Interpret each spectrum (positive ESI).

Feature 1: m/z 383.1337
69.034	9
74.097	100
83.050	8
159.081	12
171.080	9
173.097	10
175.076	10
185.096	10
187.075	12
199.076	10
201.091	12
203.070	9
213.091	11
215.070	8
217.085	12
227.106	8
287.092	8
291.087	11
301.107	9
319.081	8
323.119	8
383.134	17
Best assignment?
Ion C18H23O9+, likely [M+H]+ of C18H22O9; structure open. Much of the strong signal is not assigned to this ion. It comes off at 2.6 min.

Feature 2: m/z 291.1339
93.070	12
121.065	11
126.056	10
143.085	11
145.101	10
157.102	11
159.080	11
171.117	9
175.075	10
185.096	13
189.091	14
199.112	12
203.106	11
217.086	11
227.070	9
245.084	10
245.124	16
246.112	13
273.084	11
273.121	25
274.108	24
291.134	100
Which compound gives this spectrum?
Ion formula probably C15H19N2O4+. It comes off at 2.7 min.
Assigned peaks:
- 93.070 = C7H9+
- 121.065 = C8H9O+
- 126.056 = C6H8NO2+
- 143.085 = C11H11+
- 145.101 = C11H13+
- 157.102 = C12H13+
- 159.080 = C11H11O+
- 171.117 = C13H15+
- 175.075 = C11H11O2+
- 185.096 = C13H13O+
- 189.091 = C12H13O2+
- 199.112 = C14H15O+ loss of CH4N2O3
- 217.086 = C13H13O3+ loss of C2H6N2O
- 246.112 = C14H16NO3+ loss of CH3NO
- 274.108 = C15H16NO4+ loss of NH3
- 291.134 = C15H19N2O4+ precursor

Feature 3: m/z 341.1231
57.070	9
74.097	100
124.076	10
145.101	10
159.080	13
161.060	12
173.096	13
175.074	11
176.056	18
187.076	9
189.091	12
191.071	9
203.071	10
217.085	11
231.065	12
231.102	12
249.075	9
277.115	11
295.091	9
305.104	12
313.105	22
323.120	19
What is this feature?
Ion formula probably C16H21O8+. Much of the strong signal is not assigned to this ion. It comes off at 2.5 min.

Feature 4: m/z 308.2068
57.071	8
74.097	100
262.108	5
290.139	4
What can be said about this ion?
Ion formula probably C14H30NO6+. This ion alone may not settle the call. It comes off at 2.8 min.
Assigned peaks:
- 57.071 = C4H9+
- 74.097 = C4H12N+

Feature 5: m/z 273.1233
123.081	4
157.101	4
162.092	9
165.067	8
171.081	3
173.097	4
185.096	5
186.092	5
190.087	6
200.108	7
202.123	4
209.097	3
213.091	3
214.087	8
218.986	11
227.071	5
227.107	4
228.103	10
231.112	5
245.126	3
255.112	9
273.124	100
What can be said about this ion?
Ion formula probably C15H17N2O3+. It comes off at 2.6 min.
Assigned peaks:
- 123.081 = C8H11O+
- 157.101 = C12H13+
- 162.092 = C10H12NO+
- 165.067 = C8H9N2O2+
- 171.081 = C12H11O+
- 173.097 = C12H13O+
- 185.096 = C13H13O+ loss of C2H4N2O2
- 186.092 = C12H12NO+ loss of C3H5NO2
- 190.087 = C11H12NO2+ loss of C4H5NO
- 200.108 = C13H14NO+ loss of C2H3NO2
- 202.123 = C13H16NO+ loss of C2HNO2
- 214.087 = C13H12NO2+ loss of C2H5NO
- 227.071 = C14H11O3+ loss of CH6N2
- 228.103 = C14H14NO2+ loss of CH3NO
- 273.124 = C15H17N2O3+ precursor

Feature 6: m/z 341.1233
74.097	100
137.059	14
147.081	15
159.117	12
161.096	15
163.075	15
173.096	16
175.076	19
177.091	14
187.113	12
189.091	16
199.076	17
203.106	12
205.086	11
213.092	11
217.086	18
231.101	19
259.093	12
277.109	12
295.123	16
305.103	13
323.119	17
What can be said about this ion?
Ion formula probably C16H21O8+. It comes off at 2.9 min.
Assigned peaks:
- 137.059 = C8H9O2+
- 147.081 = C10H11O+
- 159.117 = C12H15+
- 161.096 = C11H13O+
- 163.075 = C10H11O2+
- 173.096 = C12H13O+
- 175.076 = C11H11O2+
- 177.091 = C11H13O2+
- 187.113 = C13H15O+
- 189.091 = C12H13O2+
- 199.076 = C13H11O2+
- 205.086 = C12H13O3+
- 213.092 = C14H13O2+
- 217.086 = C13H13O3+
- 305.103 = C16H17O6+ loss of 2 H2O

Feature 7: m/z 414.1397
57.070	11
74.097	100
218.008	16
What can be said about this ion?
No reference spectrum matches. No confident formula. Small ions: 74.097 C4H12N+, 57.070 C4H9+. It comes off at 2.6 min.

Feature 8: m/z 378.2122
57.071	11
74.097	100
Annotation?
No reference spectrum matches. Formula candidates: C17H32NO8+ (score 0.50, explains 47%). Small ions: 74.097 C4H12N+. It comes off at 2.6 min.

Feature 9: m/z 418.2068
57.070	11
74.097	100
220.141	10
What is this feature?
Ion formula probably C19H32NO9+. This ion alone may not settle the call. It comes off at 2.7 min.
Assigned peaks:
- 57.070 = C4H9+
- 74.097 = C4H12N+

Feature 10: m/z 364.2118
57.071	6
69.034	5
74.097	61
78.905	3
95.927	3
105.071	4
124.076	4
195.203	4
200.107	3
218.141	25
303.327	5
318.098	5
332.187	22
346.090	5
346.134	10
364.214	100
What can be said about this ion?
Ion formula probably C20H30NO5+. This scan alone may not settle the call. It comes off at 2.7 min.
Assigned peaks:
- 57.071 = C4H9+
- 69.034 = C4H5O+
- 74.097 = C4H12N+
- 105.071 = C8H9+
- 124.076 = C7H10NO+
- 200.107 = C13H14NO+
- 332.187 = C19H26NO4+ loss of CH4O
- 364.214 = C20H30NO5+ precursor

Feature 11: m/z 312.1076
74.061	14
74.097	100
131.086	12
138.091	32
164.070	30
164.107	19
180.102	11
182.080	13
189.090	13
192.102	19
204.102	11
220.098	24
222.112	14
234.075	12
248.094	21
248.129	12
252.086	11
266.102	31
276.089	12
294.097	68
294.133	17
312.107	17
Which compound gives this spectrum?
Ion C14H18NO7+, likely [M+H]+ of C14H17NO7; structure open. It comes off at 2.6 min.
Assigned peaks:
- 74.061 = C3H8NO+
- 74.097 = C4H12N+
- 131.086 = C10H11+
- 138.091 = C8H12NO+
- 164.070 = C9H10NO2+
- 164.107 = C10H14NO+
- 180.102 = C10H14NO2+
- 192.102 = C11H14NO2+
- 204.102 = C12H14NO2+
- 220.098 = C12H14NO3+ loss of C2H4O4
- 222.112 = C12H16NO3+ loss of C2H2O4
- 266.102 = C13H16NO5+ loss of CH2O2
- 312.107 = C14H18NO7+ precursor

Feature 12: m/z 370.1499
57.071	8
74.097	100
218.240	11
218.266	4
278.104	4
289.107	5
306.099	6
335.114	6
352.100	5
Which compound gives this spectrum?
Ion formula probably C17H24NO8+. It comes off at 2.9 min.
Assigned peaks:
- 57.071 = C4H9+
- 74.097 = C4H12N+
- 289.107 = C16H17O5+ loss of CH7NO3
- 306.099 = C15H16NO6+ loss of C2H8O2
- 335.114 = C17H19O7+ loss of H2O + NH3

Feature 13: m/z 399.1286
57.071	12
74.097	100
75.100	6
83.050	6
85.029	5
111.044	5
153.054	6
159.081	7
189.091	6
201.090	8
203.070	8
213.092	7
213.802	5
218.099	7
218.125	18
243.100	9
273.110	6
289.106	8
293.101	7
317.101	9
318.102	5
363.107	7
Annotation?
Ion formula probably C18H23O10+. This scan alone may not settle the call. Much of the strong signal is not assigned to this ion. It comes off at 2.7 min.

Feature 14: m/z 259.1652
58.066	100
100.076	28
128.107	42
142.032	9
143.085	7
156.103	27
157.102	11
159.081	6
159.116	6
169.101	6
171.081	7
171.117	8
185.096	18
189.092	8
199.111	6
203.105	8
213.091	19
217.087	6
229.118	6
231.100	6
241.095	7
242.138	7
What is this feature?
Ion C12H23N2O4+, likely [M+H]+ of C12H22N2O4; structure open. Class: Carboxylic acids and derivatives. It comes off at 2.8 min.
Assigned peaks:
- 58.066 = C3H8N+
- 100.076 = C5H10NO+
- 128.107 = C7H14NO+
- 143.085 = C11H11+
- 156.103 = C8H14NO2+
- 159.081 = C11H11O+
- 229.118 = C10H17N2O4+ loss of C2H6

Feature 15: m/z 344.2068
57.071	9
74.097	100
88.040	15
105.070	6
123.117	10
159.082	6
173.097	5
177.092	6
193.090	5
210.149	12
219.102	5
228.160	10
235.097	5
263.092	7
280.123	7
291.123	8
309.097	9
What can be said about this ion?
Ion formula probably C17H30NO6+. This scan alone may not settle the call. It comes off at 2.9 min.
Assigned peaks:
- 57.071 = C4H9+
- 74.097 = C4H12N+
- 88.040 = C3H6NO2+
- 105.070 = C8H9+
- 123.117 = C9H15+
- 173.097 = C12H13O+
- 177.092 = C11H13O2+
- 210.149 = C12H20NO2+
- 228.160 = C12H22NO3+

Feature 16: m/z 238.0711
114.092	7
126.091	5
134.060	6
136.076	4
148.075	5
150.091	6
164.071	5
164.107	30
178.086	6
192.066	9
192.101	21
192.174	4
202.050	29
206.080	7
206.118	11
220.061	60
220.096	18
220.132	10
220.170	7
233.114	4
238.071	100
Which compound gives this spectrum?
Ion formula probably C11H12NO5+. It comes off at 2.6 min.

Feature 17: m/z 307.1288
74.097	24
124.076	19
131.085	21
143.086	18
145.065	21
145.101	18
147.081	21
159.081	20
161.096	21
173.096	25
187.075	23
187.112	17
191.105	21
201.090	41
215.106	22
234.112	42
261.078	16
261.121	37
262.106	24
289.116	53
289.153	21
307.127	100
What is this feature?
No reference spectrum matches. No confident formula. Small ions: 161.096 C11H13O+, 147.081 C10H11O+, 143.086 C11H11+, 124.076 C7H10NO+, 74.097 C4H12N+. It comes off at 2.7 min.

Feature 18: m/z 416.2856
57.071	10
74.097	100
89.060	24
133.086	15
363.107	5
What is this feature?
Ion formula probably C18H42NO9+. It comes off at 2.8 min.
Assigned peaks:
- 57.071 = C4H9+
- 89.060 = C4H9O2+
- 133.086 = C6H13O3+

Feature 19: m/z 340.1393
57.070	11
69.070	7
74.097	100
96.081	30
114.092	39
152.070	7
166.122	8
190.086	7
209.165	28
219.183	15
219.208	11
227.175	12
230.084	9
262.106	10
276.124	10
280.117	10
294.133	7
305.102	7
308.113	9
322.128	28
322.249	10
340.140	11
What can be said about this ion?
Ion formula probably C16H22NO7+. It comes off at 3.0 min.
Assigned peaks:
- 57.070 = C4H9+
- 69.070 = C5H9+
- 74.097 = C4H12N+
- 96.081 = C6H10N+
- 114.092 = C6H12NO+
- 152.070 = C8H10NO2+
- 166.122 = C10H16NO+
- 190.086 = C11H12NO2+
- 276.124 = C15H18NO4+ loss of CH2O2 + H2O
- 308.113 = C15H18NO6+ loss of CH4O
- 340.140 = C16H22NO7+ precursor

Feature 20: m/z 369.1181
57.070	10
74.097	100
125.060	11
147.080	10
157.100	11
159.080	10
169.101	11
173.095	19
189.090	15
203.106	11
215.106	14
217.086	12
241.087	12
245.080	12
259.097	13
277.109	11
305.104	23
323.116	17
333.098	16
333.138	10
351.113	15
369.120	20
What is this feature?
Ion formula probably C17H21O9+. It comes off at 2.6 min.

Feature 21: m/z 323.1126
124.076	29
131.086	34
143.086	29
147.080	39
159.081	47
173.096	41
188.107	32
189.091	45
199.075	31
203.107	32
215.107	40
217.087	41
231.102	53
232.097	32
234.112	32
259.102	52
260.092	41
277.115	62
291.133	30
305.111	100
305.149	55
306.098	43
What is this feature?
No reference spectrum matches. No confident formula. Neutral losses: C6H8O6 to 147.080. Small ions: 143.086 C11H11+, 131.086 C10H11+, 124.076 C7H10NO+. It comes off at 2.6 min.

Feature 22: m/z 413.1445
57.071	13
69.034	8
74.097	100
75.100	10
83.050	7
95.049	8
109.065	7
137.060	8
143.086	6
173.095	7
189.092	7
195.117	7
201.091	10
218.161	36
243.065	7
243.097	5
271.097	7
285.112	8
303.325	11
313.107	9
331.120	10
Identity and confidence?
Ion formula probably C19H25O10+. This scan alone may not settle the call. Much of the strong signal is not assigned to this ion. It comes off at 2.9 min.

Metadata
Source given for the study: environmental samples
Mass spectrometer: Q Exactive
Material: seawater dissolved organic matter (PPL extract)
Method: LC-MS/MS positive mode, Q Exactive
Setting: CTD cast seawater
Title: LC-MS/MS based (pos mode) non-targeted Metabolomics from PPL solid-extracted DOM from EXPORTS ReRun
Keywords: dom, EXPORTS, Marine Metabolomics
